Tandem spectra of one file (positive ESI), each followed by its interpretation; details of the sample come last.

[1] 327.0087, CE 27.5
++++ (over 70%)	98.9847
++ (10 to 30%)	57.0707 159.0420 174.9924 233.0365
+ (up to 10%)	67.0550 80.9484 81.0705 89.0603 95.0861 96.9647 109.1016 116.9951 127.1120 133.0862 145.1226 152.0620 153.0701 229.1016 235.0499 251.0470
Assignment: Main product ions: 127.1120 C8H15O+, 57.0707 C4H9+. Best ion formula, uncertain: C9H19Cl3O4P+. Class: Organic phosphoric acids and derivatives. The spectrum may be mixed. Eluted at 11.7 min.
Ranked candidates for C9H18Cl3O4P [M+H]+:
  Tris(1-chloro-2-propyl)phosphate, CC(CCl)OP(=O)(OC(C)CCl)OC(C)CCl (0.30)
  Tris(2-chloropropyl) phosphate, CC(Cl)COP(=O)(OCC(C)Cl)OCC(C)Cl (0.04)
  none of these (0.66)

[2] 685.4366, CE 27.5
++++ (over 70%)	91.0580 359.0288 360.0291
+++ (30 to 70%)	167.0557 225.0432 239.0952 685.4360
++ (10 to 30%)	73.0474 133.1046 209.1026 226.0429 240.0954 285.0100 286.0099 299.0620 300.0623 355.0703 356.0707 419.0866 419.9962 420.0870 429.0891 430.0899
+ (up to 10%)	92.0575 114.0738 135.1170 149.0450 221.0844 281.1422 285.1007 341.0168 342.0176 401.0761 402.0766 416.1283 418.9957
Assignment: The ion is C42H63NaO4P+. This ion alone may not settle the call. The spectrum may be mixed. Eluted at 11.8 min.

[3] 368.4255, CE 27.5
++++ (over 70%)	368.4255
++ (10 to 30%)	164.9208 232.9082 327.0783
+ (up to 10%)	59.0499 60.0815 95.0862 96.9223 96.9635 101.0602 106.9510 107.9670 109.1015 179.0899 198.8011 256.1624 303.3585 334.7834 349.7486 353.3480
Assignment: Best ion formula, uncertain: C25H54N+. Eluted at 11.8 min.

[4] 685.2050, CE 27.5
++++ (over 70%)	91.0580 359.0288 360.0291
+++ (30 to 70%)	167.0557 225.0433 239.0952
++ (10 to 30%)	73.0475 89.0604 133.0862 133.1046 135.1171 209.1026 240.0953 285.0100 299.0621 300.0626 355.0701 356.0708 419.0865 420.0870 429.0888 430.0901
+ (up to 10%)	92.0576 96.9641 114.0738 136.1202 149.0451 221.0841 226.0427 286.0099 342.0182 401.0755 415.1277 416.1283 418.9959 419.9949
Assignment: By mass alone: 149.0451 C5H9O5+, 133.0862 C6H13O3+, 89.0604 C4H9O2+. Commonly read as 133.0862 (polyethylene glycol unit), though other structures fit. No formula scored well. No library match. Eluted at 11.7 min.

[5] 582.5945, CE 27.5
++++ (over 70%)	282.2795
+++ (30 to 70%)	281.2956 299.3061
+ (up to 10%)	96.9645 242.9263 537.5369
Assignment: Assigned ions: 299.3061 C18H39N2O+, 282.2795 C18H36NO+. Tentatively N-[2-(hexadecanoylamino)ethyl]octadecanamide, CCCCCCCCCCCCCCCCCC(=O)NCCNC(=O)CCCCCCCCCCCCCCC or a related isomer (C36H72N2O2, [M+NH4]+). Eluted at 11.7 min.
Ranked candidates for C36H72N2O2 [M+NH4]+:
  N-[2-(hexadecanoylamino)ethyl]octadecanamide, CCCCCCCCCCCCCCCCCC(=O)NCCNC(=O)CCCCCCCCCCCCCCC (0.65)
  none of these (0.35)

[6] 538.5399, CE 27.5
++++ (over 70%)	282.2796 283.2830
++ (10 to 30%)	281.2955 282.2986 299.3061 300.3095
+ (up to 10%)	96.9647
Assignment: The ion is C34H69N2O2+. The selected precursor is its M+1 isotope peak. Eluted at 11.7 min.

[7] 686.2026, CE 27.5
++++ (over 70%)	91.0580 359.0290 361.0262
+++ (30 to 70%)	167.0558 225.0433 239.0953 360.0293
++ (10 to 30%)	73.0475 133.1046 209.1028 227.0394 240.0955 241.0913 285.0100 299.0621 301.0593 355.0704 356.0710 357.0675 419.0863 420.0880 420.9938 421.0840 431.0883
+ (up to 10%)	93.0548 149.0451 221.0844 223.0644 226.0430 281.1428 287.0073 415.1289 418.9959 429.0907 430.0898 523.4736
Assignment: By mass alone: 149.0451 C5H9O5+, 93.0548 C3H9O3+. No formula scored well. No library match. Eluted at 11.7 min.

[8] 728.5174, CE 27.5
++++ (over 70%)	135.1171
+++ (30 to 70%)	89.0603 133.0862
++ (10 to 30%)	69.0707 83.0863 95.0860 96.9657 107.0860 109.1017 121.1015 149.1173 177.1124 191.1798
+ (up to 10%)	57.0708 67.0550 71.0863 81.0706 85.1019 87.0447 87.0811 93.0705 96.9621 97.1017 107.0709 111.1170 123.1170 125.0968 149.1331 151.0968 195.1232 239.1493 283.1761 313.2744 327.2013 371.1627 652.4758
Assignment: Best ion formula, uncertain: C36H74NO13+. This spectrum alone may not be enough to confirm it. Eluted at 11.8 min.
Ranked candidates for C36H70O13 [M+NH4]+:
  CCCCCCCCCC(=O)OCCOCCOCCOCCOCCOCCOCCOCCOCCOCCOC(=O)CCCCC (0.12)
  CCCCC(CC)C(=O)OCCOCCOCCOCCOCCOCCOCCOCCOCCOCCOC(=O)C(CC)CCCC (0.08)
  CCCCCCCC(=O)OCCOCCOCCOCCOCCOCCOCCOCCOCCOCCOC(=O)C(CC)CCCC (0.04)
  none of these (0.76)

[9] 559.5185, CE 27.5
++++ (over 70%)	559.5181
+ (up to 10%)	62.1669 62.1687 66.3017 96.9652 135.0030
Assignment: The ion is C34H68N2NaO2+. This ion alone may not settle the call. Eluted at 11.6 min.

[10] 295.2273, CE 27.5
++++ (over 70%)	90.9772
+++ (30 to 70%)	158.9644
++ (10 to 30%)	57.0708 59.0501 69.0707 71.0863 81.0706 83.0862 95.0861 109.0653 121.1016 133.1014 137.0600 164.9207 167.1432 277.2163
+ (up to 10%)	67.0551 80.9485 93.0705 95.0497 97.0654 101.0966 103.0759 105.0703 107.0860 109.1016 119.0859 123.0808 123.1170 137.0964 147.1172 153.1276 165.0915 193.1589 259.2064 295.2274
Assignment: Main product ions: 137.0600 C8H9O2+, 109.0653 C7H9O+. C18H31O3+; most likely C18H30O3 as [M+H]+. No structure assigned. Eluted at 11.7 min.

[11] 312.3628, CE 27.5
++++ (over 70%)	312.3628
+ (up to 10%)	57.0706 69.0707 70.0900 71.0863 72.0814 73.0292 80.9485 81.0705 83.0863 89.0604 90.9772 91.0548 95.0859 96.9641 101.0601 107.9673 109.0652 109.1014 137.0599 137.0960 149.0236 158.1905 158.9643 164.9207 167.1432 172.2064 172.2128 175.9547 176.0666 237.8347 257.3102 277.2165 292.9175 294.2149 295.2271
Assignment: By mass alone: 172.2064 C11H26N+, 91.0548 C7H7+, 57.0706 C4H9+. Commonly read as 91.0548 (benzyl or tropylium), though other structures fit. No formula scored well. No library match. The spectrum may be mixed. Eluted at 11.8 min.

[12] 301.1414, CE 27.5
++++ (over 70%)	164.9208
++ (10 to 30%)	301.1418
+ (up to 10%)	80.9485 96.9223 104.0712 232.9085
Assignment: The ion is C16H22NaO4+. This ion alone may not settle the call. Much of the strong signal is not assigned to this ion. Eluted at 11.7 min.

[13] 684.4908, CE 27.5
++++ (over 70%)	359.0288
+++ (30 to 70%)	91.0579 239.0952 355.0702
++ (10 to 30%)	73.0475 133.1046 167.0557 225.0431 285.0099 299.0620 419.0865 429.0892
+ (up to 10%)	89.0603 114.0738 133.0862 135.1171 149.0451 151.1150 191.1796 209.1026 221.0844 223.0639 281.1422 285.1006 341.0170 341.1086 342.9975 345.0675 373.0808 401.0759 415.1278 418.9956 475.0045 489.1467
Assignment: Best ion formula, uncertain: C34H70NO12+. This scan alone may not settle the call. The spectrum may be mixed. Eluted at 11.8 min.

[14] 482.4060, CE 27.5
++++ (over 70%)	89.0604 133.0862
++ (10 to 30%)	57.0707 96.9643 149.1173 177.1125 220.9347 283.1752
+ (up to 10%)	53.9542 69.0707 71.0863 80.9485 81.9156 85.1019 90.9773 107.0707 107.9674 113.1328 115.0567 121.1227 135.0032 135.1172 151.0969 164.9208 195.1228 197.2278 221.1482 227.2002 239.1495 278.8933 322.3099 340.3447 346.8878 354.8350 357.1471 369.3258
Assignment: Peaks explained: 149.1173 C7H17O3+, 57.0707 C4H9+. C25H56NO7+; most likely C25H52O7 as [M+NH4]+. No structure assigned. Eluted at 11.8 min.
Ranked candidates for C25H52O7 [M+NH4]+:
  CCCCCCCCCCCCCOCCOCCOCCOCCOCCOCCO (0.14)
  CCCCCCCCCCCC(C)OCCOCCOCCOCCOCCOCCO (in silico) (0.08)
  none of these (0.78)

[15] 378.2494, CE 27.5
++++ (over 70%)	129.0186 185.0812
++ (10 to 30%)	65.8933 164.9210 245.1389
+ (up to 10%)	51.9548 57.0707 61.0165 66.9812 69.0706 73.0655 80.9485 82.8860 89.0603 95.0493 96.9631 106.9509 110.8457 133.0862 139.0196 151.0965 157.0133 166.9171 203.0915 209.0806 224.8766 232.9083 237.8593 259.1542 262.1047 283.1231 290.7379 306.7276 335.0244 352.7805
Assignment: Fragment formulas: 185.0812 C9H13O4+, 129.0186 C5H5O4+. [M+NH4]+ of C18H32O7, probably Tributyl citrate, CCCCOC(=O)CC(O)(CC(=O)OCCCC)C(=O)OCCCC. Class: Carboxylic acids and derivatives. Eluted at 11.7 min.
Ranked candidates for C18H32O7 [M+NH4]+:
  Tributyl citrate, CCCCOC(=O)CC(O)(CC(=O)OCCCC)C(=O)OCCCC (0.70)
  tris(2-methylpropyl) 2-hydroxypropane-1,2,3-tricarboxylate, CC(C)COC(=O)CC(O)(CC(=O)OCC(C)C)C(=O)OCC(C)C (0.05)
  dibutyl 2-(1-butylperoxyethenyl)-2-hydroxybutanedioate, C=C(OOCCCC)C(O)(CC(=O)OCCCC)C(=O)OCCCC (0.03)
  none of these (0.22)

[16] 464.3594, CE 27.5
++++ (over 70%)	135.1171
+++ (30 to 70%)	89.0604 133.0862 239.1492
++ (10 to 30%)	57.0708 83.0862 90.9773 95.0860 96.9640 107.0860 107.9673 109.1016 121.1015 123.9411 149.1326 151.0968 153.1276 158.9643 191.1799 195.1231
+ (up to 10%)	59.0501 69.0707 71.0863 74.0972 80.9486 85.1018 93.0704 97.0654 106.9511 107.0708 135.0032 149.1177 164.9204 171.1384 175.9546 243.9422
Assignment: Best ion formula, uncertain: C24H50NO7+. This spectrum alone may not be enough to confirm it. Eluted at 11.7 min.
Ranked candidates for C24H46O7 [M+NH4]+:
  Tetraethylene glycol di(2-ethylhexanoate), CCCCC(CC)C(=O)OCCOCCOCCOCCOC(=O)C(CC)CCCC (0.48)
  2-[2-[2-(2-octanoyloxyethoxy)ethoxy]ethoxy]ethyl octanoate, CCCCCCCC(=O)OCCOCCOCCOCCOC(=O)CCCCCCC (0.03)
  none of these (0.49)

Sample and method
Source: Homo sapiens
MS platform: Thermo Q Exactive Orbitrap
Preparation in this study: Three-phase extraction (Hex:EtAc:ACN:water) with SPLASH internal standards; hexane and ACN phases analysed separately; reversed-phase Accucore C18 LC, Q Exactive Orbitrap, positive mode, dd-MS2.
Run details: material: adipose tissue; extract: hexane phase (neutral lipids); clinical group: healthy; extraction phase: HEX; chromatography: Reversed phase; Thermo Accucore C18 (150 x 2.1mm,2.6um)
Dataset: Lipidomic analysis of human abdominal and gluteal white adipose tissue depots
